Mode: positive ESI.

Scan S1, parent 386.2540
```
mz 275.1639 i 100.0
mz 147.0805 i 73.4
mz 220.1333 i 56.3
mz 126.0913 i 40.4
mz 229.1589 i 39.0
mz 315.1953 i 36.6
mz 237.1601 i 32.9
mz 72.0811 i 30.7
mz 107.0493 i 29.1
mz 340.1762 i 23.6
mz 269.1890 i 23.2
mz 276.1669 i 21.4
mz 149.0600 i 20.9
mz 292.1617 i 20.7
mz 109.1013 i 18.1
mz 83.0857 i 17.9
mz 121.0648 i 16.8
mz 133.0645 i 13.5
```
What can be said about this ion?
The ion is C20H36NO6+. This scan alone may not settle the call. tR 2.9 min.
Peaks:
  315.1953 C20H27O3+ loss of H9NO3
  275.1639 C17H23O3+
  269.1890 C19H25O+
  149.0600 C9H9O2+
  147.0805 C10H11O+
  133.0645 C9H9O+
  121.0648 C8H9O+
  109.1013 C8H13+
  107.0493 C7H7O+
  83.0857 C6H11+

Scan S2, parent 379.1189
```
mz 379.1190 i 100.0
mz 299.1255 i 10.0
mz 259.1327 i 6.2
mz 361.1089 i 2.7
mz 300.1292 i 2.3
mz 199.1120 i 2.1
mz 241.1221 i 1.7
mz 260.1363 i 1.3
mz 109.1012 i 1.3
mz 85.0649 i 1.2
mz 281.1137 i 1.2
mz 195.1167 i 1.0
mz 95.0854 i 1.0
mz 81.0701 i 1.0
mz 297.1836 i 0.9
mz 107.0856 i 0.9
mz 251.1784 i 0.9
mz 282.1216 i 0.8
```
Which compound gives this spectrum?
Best ion formula, uncertain: C17H24NaO6S+. tR 2.9 min.
Peaks:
  379.1190 C17H24NaO6S+ (precursor)
  361.1089 C17H22NaO5S+ loss of H2O
  299.1255 C16H20NaO4+ loss of CH4O2S
  109.1012 C8H13+
  107.0856 C8H11+
  95.0854 C7H11+
  85.0649 C5H9O+
  81.0701 C6H9+

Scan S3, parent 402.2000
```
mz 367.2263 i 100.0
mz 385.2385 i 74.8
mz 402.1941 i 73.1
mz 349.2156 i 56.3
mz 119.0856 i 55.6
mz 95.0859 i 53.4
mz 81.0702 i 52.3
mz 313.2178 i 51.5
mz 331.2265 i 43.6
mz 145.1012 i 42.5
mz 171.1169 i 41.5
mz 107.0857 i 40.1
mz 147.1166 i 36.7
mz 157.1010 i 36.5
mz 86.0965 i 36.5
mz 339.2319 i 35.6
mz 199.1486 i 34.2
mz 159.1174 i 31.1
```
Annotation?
Fragments with one fitting formula: 171.1169 C13H15+, 159.1174 C12H15+, 157.1010 C12H13+, 147.1166 C11H15+, 145.1012 C11H13+, 119.0856 C9H11+, 107.0857 C8H11+, 95.0859 C7H11+, 86.0965 C5H12N+, 81.0702 C6H9+. Often a marker: 86.0965 (leucine or isoleucine immonium); isomers are possible. tR 2.9 min.

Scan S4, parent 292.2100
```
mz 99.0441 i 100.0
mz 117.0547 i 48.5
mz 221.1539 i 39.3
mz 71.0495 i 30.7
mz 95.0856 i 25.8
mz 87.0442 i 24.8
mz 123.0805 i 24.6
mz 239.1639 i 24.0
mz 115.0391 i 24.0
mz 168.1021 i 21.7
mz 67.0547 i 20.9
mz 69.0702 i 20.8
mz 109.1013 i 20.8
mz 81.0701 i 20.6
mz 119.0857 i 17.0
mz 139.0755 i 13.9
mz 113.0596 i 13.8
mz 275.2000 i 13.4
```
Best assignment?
Tentatively the lipid FA 14:1;O3 (C14H26O5, [M+NH4]+). tR 2.9 min.
Peaks:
  239.1639 C14H23O3+ loss of 2 H2O + NH3
  221.1539 C14H21O2+ loss of H9NO3
  139.0755 C8H11O2+
  123.0805 C8H11O+
  119.0857 C9H11+
  117.0547 C5H9O3+
  115.0391 C5H7O3+
  113.0596 C6H9O2+
  109.1013 C8H13+
  99.0441 C5H7O2+
  95.0856 C7H11+
  87.0442 C4H7O2+
  81.0701 C6H9+
  71.0495 C4H7O+
  69.0702 C5H9+
  67.0547 C5H7+

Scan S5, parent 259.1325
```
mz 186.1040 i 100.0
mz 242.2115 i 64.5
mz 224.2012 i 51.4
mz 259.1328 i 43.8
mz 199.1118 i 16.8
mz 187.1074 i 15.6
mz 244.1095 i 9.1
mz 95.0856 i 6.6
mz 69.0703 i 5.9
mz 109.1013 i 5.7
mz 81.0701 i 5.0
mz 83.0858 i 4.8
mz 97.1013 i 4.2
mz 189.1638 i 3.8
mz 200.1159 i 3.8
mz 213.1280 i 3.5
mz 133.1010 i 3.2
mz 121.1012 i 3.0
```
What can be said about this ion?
Likely formula C16H18O3 ([M+H]+, ion C16H19O3+). tR 3.0 min.

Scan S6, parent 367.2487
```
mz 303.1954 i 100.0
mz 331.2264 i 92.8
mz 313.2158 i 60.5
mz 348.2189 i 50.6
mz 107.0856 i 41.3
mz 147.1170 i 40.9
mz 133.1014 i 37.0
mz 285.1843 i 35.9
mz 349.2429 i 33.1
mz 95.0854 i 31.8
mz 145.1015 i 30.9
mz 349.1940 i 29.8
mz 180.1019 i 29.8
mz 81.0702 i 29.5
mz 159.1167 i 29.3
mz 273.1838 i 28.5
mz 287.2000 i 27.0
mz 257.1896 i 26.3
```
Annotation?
Likely formula C21H34O5 ([M+H]+, ion C21H35O5+). tR 3.0 min.
Candidates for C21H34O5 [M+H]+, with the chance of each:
  CC12CCC(O)CC1CCC1C2C(O)CC2(C)C1CCC2(O)C(=O)CO (0.40)
  CC12CCC(O)CC1C(O)C(O)C1C2CCC2(C)C1CCC21OCCO1 (0.04)
  not listed (0.56)
Peaks:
  331.2264 C21H31O3+ loss of 2 H2O
  313.2158 C21H29O2+ loss of 3 H2O
  303.1954 C19H27O3+ loss of C2H8O2
  287.2000 C19H27O2+ loss of C2H8O3
  285.1843 C19H25O2+ loss of C2H10O3
  273.1838 C18H25O2+ loss of C3H10O3
  257.1896 C18H25O+
  159.1167 C12H15+
  147.1170 C11H15+
  145.1015 C11H13+
  133.1014 C10H13+
  107.0856 C8H11+
  95.0854 C7H11+
  81.0702 C6H9+

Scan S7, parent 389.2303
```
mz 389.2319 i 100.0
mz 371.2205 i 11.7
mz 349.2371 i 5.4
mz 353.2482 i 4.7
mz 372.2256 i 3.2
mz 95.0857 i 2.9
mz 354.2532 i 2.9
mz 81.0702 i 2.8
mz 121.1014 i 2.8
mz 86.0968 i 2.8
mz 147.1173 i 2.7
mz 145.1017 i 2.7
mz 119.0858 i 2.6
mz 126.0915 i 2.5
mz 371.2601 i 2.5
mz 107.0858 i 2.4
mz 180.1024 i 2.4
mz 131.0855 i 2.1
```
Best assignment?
Mass differences fit H2O to 371.2205. Fragments with one fitting formula: 147.1173 C11H15+, 145.1017 C11H13+, 131.0855 C10H11+, 121.1014 C9H13+, 119.0858 C9H11+, 107.0858 C8H11+, 95.0857 C7H11+, 86.0968 C5H12N+, 81.0702 C6H9+. Often a marker: 86.0968 (leucine or isoleucine immonium); isomers are possible. tR 2.9 min.

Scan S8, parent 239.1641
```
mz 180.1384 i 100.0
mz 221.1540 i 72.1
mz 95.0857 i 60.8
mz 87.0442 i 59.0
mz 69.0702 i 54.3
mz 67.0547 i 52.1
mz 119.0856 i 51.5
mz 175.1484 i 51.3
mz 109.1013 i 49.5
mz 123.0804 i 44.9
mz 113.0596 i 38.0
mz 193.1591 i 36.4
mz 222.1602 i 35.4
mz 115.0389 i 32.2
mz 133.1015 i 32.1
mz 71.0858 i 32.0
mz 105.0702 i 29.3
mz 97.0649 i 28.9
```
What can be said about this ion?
The ion is C14H23O3+. tR 2.9 min.
Peaks:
  221.1540 C14H21O2+ loss of H2O
  193.1591 C13H21O+ loss of CH2O2
  175.1484 C13H19+ loss of CH2O2 + H2O
  133.1015 C10H13+
  123.0804 C8H11O+
  119.0856 C9H11+
  115.0389 C5H7O3+
  113.0596 C6H9O2+
  109.1013 C8H13+
  105.0702 C8H9+
  97.0649 C6H9O+
  95.0857 C7H11+
  87.0442 C4H7O2+
  71.0858 C5H11+
  69.0702 C5H9+
  67.0547 C5H7+

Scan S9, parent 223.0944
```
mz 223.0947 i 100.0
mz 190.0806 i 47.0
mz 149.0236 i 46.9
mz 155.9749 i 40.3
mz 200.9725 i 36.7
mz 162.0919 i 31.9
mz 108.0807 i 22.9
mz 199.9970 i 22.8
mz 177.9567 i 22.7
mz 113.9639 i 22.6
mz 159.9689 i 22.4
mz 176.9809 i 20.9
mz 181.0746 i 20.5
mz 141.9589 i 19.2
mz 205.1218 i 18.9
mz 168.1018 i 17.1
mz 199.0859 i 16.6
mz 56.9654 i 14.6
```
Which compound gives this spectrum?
The ion is C10H16NaO4+. This ion alone may not settle the call. Much of the strong signal is not assigned to this ion. tR 2.9 min.

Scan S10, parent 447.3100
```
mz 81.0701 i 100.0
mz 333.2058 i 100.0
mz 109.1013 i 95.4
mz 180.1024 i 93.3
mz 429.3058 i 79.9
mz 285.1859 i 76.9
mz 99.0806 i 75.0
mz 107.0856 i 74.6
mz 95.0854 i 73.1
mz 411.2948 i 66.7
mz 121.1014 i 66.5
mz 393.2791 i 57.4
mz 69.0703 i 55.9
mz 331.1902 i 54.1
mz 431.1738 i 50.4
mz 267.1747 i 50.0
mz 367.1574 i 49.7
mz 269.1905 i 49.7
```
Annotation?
Mass differences fit 3 H2O to 393.2791. Fragments with one fitting formula: 121.1014 C9H13+, 109.1013 C8H13+, 107.0856 C8H11+, 95.0854 C7H11+, 81.0701 C6H9+, 69.0703 C5H9+. tR 3.0 min.

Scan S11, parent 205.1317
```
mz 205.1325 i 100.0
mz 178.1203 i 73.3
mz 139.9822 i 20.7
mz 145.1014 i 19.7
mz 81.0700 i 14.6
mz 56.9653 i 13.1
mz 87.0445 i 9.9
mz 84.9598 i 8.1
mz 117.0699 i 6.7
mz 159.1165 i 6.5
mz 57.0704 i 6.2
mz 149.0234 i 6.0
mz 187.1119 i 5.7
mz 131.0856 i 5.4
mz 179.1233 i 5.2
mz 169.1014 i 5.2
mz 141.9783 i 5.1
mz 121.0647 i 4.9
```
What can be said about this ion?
Best ion formula, uncertain: C10H18N2NaO+. tR 2.9 min.
Peaks:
  205.1325 C10H18N2NaO+ (precursor)
  178.1203 C9H17NNaO+ loss of HCN
  131.0856 C10H11+ loss of H7N2NaO
  121.0647 C8H9O+ loss of C2H9N2Na
  117.0699 C9H9+ loss of CH9N2NaO
  81.0700 C6H9+
  57.0704 C4H9+

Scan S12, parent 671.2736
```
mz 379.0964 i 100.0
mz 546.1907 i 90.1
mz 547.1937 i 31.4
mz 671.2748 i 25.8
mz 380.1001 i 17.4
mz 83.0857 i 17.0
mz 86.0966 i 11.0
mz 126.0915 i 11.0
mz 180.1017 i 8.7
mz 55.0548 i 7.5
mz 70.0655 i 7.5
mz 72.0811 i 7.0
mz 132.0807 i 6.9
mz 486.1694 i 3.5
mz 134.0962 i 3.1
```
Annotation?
Fragments with one fitting formula: 132.0807 C9H10N+, 86.0966 C5H12N+, 83.0857 C6H11+, 72.0811 C4H10N+, 70.0655 C4H8N+, 55.0548 C4H7+. tR 2.9 min.

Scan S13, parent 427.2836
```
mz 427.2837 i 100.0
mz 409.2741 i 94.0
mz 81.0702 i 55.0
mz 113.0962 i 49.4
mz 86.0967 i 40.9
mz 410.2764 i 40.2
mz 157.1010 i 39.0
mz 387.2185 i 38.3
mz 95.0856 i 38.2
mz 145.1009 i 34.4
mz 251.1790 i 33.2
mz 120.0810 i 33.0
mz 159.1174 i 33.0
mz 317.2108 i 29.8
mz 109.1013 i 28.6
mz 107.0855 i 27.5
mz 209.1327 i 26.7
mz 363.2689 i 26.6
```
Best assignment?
Mass differences fit H2O to 409.2741, CH2O2 + H2O to 363.2689. Fragments with one fitting formula: 159.1174 C12H15+, 157.1010 C12H13+, 145.1009 C11H13+, 120.0810 C8H10N+, 109.1013 C8H13+, 107.0855 C8H11+, 95.0856 C7H11+, 86.0967 C5H12N+, 81.0702 C6H9+. Often a marker: 120.0810 (phenylalanine immonium), 86.0967 (leucine or isoleucine immonium); isomers are possible. tR 2.9 min.

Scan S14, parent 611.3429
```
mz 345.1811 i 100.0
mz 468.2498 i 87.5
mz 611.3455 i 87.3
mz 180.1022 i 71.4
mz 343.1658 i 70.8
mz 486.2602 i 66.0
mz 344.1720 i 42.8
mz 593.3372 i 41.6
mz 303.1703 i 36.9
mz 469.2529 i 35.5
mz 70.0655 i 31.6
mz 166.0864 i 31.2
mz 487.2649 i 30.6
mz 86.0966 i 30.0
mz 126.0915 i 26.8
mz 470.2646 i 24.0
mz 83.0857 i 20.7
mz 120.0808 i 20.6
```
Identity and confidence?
Likely formula C33H46N4O7 ([M+H]+, ion C33H47N4O7+). Class: Tetrapyrroles and derivatives. tR 3.0 min.
Peaks:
  611.3455 C33H47N4O7+ (precursor)
  593.3372 C33H45N4O6+ loss of H2O
  486.2602 C26H36N3O6+
  470.2646 C26H36N3O5+
  468.2498 C26H34N3O5+
  345.1811 C19H25N2O4+
  344.1720 C16H26NO7+
  343.1658 C19H23N2O4+
  303.1703 C17H23N2O3+
  180.1022 C10H14NO2+
  166.0864 C9H12NO2+
  126.0915 C7H12NO+
  120.0808 C8H10N+
  86.0966 C5H12N+
  83.0857 C6H11+
  70.0655 C4H8N+

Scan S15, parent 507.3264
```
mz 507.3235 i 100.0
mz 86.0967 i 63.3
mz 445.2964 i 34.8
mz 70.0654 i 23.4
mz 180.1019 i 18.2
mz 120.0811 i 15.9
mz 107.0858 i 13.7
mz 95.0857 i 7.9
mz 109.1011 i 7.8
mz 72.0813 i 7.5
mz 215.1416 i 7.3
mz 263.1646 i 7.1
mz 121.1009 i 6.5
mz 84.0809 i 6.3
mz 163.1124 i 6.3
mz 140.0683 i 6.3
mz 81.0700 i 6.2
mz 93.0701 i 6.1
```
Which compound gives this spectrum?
Fragments with one fitting formula: 163.1124 C11H15O+, 121.1009 C9H13+, 120.0811 C8H10N+, 109.1011 C8H13+, 107.0858 C8H11+, 95.0857 C7H11+, 93.0701 C7H9+, 86.0967 C5H12N+, 84.0809 C5H10N+, 81.0700 C6H9+, 72.0813 C4H10N+, 70.0654 C4H8N+. Often a marker: 120.0811 (phenylalanine immonium), 86.0967 (leucine or isoleucine immonium), 70.0654 (proline immonium); isomers are possible. tR 2.9 min.

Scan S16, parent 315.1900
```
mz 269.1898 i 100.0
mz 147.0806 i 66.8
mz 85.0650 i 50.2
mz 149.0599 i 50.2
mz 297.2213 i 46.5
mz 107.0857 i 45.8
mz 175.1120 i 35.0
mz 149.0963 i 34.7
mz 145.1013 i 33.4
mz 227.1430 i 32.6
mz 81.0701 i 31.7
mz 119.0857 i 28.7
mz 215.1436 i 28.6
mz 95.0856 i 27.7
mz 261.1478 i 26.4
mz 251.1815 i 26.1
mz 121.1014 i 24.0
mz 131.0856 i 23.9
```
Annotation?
Fragments with one fitting formula: 145.1013 C11H13+, 131.0856 C10H11+, 121.1014 C9H13+, 119.0857 C9H11+, 107.0857 C8H11+, 95.0856 C7H11+, 81.0701 C6H9+. tR 2.9 min.

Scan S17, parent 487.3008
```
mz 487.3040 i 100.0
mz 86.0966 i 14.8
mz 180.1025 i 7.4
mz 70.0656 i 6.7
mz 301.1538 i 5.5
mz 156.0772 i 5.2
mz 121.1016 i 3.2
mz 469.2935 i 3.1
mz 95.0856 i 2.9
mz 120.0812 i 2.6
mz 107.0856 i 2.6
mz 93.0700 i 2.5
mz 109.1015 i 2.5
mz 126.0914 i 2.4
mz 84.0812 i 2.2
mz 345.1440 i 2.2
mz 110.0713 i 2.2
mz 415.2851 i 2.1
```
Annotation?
Formula candidates: C24H43N2O8+ (score 0.61, explains 92%). The first would be C24H42N2O8 as [M+H]+. If C24H43N2O8+: peaks explained: 469.2935 C24H41N2O7+, 180.1025 C10H14NO2+, 126.0914 C7H12NO+, 121.1016 C9H13+, 120.0812 C8H10N+, 109.1015 C8H13+, 107.0856 C8H11+, 95.0856 C7H11+, 93.0700 C7H9+, 86.0966 C5H12N+, 84.0812 C5H10N+, 70.0656 C4H8N+. tR 2.9 min.

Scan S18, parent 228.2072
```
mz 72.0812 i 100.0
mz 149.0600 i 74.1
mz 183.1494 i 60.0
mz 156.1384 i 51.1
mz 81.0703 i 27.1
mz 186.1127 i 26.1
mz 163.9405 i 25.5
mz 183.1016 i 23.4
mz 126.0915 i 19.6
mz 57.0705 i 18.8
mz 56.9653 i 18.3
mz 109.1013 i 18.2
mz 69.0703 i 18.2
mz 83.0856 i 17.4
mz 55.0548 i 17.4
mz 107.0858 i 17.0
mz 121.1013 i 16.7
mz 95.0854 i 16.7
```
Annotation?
Best ion formula, uncertain: C12H26N3O+. This scan alone may not settle the call. tR 2.9 min.
Peaks:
  183.1494 C10H19N2O+ loss of C2H7N
  156.1384 C9H18NO+ loss of C3H8N2
  126.0915 C7H12NO+
  121.1013 C9H13+
  109.1013 C8H13+
  107.0858 C8H11+
  95.0854 C7H11+
  83.0856 C6H11+
  81.0703 C6H9+
  72.0812 C4H10N+
  69.0703 C5H9+
  57.0705 C4H9+
  55.0548 C4H7+

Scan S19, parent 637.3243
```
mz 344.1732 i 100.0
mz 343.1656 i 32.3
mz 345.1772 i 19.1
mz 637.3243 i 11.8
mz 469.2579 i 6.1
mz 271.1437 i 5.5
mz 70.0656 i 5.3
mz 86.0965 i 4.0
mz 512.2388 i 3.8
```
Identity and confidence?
Likely formula C17H22N2O4 ([2M+H]+, ion C34H45N4O8+). This ion alone may not settle the call. tR 3.0 min.
Peaks:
  637.3243 C34H45N4O8+ (precursor)
  343.1656 C19H23N2O4+
  271.1437 C16H19N2O2+
  70.0656 C4H8N+

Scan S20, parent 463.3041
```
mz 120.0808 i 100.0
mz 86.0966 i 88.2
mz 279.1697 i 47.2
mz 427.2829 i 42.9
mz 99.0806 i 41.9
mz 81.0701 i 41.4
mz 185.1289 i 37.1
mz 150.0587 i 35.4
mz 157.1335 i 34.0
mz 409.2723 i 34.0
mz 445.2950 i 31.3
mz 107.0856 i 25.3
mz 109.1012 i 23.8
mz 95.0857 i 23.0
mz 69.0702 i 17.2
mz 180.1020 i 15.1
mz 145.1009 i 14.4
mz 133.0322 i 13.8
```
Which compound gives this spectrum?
Mass differences fit H2O to 445.2950, 2 H2O to 427.2829, 3 H2O to 409.2723. Fragments with one fitting formula: 145.1009 C11H13+, 120.0808 C8H10N+, 109.1012 C8H13+, 107.0856 C8H11+, 95.0857 C7H11+, 86.0966 C5H12N+, 81.0701 C6H9+, 69.0702 C5H9+. Often a marker: 120.0808 (phenylalanine immonium), 86.0966 (leucine or isoleucine immonium); isomers are possible. tR 3.0 min.

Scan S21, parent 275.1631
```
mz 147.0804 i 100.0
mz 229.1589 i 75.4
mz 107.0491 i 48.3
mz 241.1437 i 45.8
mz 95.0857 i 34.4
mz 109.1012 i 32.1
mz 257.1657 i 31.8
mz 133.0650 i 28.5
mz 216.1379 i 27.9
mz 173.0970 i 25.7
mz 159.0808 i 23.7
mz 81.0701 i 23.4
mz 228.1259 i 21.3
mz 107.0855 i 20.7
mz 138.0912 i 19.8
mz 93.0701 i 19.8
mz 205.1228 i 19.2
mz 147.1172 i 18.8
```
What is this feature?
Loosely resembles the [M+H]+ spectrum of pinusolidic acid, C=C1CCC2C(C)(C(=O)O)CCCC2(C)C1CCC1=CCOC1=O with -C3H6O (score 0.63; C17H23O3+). Formula candidates: C17H23O3+ (score 0.50, explains 72%). Mass differences fit CH2O2 to 229.1589. Fragments with one fitting formula: 147.1172 C11H15+, 109.1012 C8H13+, 107.0855 C8H11+, 95.0857 C7H11+, 93.0701 C7H9+, 81.0701 C6H9+. tR 3.0 min.

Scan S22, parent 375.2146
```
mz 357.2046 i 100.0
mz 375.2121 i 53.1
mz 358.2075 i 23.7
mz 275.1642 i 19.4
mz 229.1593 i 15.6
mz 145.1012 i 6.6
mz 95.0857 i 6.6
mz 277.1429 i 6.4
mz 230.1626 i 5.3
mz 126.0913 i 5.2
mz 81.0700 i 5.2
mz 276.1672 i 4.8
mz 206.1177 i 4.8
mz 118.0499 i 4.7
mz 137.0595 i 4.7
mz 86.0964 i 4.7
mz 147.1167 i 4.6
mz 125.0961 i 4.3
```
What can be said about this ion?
Best ion formula, uncertain: C20H32NaO5+. This scan alone may not settle the call. tR 3.0 min.
Peaks:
  375.2121 C20H32NaO5+ (precursor)
  357.2046 C20H30NaO4+ loss of H2O
  275.1642 C17H23O3+
  229.1593 C16H21O+
  147.1167 C11H15+
  145.1012 C11H13+
  137.0595 C8H9O2+
  125.0961 C8H13O+
  95.0857 C7H11+
  81.0700 C6H9+

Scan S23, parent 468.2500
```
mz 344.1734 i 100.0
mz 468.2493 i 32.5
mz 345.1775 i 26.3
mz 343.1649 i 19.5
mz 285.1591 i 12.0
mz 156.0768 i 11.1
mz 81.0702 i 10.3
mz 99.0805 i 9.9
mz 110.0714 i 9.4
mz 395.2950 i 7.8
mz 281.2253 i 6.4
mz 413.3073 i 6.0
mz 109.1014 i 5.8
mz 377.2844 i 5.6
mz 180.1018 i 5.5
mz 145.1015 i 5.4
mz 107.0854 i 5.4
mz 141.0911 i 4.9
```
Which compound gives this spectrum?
Formula candidates: C26H34N3O5+ (score 0.16, explains 80%). Fragments with one fitting formula: 145.1015 C11H13+, 109.1014 C8H13+, 107.0854 C8H11+, 81.0702 C6H9+. tR 3.0 min.

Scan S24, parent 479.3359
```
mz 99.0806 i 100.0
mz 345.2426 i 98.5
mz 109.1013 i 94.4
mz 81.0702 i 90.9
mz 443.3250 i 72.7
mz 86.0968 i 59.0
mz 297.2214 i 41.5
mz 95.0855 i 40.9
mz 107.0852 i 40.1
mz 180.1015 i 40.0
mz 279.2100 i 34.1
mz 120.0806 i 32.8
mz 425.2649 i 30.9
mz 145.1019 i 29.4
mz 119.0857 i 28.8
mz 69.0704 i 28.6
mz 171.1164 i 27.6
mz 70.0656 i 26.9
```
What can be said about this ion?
Fragments with one fitting formula: 145.1019 C11H13+, 120.0806 C8H10N+, 119.0857 C9H11+, 109.1013 C8H13+, 107.0852 C8H11+, 95.0855 C7H11+, 86.0968 C5H12N+, 81.0702 C6H9+, 70.0656 C4H8N+, 69.0704 C5H9+. Often a marker: 120.0806 (phenylalanine immonium), 86.0968 (leucine or isoleucine immonium), 70.0656 (proline immonium); isomers are possible. tR 3.0 min.

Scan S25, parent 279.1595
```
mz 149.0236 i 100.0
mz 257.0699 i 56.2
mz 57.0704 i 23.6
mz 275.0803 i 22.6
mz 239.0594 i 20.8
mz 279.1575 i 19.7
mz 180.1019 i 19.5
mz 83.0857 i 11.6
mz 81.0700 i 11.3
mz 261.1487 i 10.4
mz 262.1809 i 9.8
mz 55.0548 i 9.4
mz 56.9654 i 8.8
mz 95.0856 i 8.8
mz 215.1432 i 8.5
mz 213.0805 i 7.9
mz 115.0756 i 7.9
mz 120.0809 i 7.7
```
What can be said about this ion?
Likely formula C16H22O4 ([M+H]+, ion C16H23O4+). Class: Benzene and substituted derivatives. tR 2.9 min.
Candidates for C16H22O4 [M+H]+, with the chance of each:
  Dibutyl phthalate, CCCCOC(=O)c1ccccc1C(=O)OCCCC (0.10)
  Butyl isobutyl phthalate, CCCCOC(=O)c1ccccc1C(=O)OCC(C)C (0.03)
  Octyl hydrogen phthalate, CCCCCCCCOC(=O)c1ccccc1C(=O)O (0.03)
  not listed (0.84)
Peaks:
  279.1575 C16H23O4+ (precursor)
  261.1487 C16H21O3+ loss of H2O
  215.1432 C15H19O+ loss of CH2O2 + H2O
  149.0236 C8H5O3+
  115.0756 C6H11O2+
  95.0856 C7H11+
  83.0857 C6H11+
  81.0700 C6H9+
  57.0704 C4H9+
  55.0548 C4H7+

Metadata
Organism or sample type: Rattus norvegicus
Acquired on: Q Exactive
Material: feces
Data set: ONR RatStudy
